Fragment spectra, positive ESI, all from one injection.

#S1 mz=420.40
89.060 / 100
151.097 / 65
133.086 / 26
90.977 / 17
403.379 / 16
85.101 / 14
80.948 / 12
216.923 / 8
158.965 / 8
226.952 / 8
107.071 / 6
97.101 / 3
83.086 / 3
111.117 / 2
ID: Small ions: 151.097 C6H15O4+, 133.086 C6H13O3+, 107.071 C4H11O3+, 89.060 C4H9O2+, 85.101 C6H13+. Possible markers: 133.086 (polyethylene glycol unit), 89.060 (polyethylene glycol unit). tR 762 s.

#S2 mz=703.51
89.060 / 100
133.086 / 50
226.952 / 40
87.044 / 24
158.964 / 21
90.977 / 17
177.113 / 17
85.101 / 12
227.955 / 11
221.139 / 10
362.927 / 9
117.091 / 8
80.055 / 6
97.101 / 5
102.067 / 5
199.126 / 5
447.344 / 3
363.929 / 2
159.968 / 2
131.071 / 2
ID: Small ions: 133.086 C6H13O3+, 117.091 C6H13O2+, 97.101 C7H13+, 89.060 C4H9O2+, 87.044 C4H7O2+, 85.101 C6H13+. Possible markers: 133.086 (polyethylene glycol unit), 89.060 (polyethylene glycol unit). tR 768 s.

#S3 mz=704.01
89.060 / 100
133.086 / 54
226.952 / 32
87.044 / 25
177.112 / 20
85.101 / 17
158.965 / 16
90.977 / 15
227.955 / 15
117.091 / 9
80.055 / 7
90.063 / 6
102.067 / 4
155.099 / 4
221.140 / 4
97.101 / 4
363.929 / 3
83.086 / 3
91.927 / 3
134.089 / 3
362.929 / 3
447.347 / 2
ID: Small ions: 133.086 C6H13O3+, 117.091 C6H13O2+, 89.060 C4H9O2+, 87.044 C4H7O2+, 85.101 C6H13+. Possible markers: 133.086 (polyethylene glycol unit), 89.060 (polyethylene glycol unit). tR 769 s.

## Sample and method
Source given for the study: environmental samples
Mass spectrometer: Q Exactive
Study design: Non-targeted LC-MS/MS of dissolved organic matter extracted from coral reef seawater collected during a cruise across several reef sites. The design compares reef water samples from different sites, with system blanks as controls.
Sample metadata: material: coral reef seawater dissolved organic matter; extract: PPL solid phase extraction; setting: coral reef
Title: Coral Reef DOM - HRAMP
